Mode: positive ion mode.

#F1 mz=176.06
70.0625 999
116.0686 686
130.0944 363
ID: Reads as inorganic or metal-containing ion. A better scan would help confirm this. Retention 1.0 min.

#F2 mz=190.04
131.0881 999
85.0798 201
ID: Reads as inorganic or metal-containing ion. A better scan would help confirm this. Retention 1.0 min.

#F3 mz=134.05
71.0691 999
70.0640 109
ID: Reads as inorganic or metal-containing ion. A better scan would help confirm this. Retention 1.0 min.

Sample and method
Species: Mus musculus
Instrument: ABI Sciex 5600 TripleTOF
Study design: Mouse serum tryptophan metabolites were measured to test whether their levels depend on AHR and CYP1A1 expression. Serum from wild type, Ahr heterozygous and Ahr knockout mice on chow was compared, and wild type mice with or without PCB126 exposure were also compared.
Genotype: Ahr knockout (Ahr-/-)
Material: serum
Treatment: none (chow diet)
This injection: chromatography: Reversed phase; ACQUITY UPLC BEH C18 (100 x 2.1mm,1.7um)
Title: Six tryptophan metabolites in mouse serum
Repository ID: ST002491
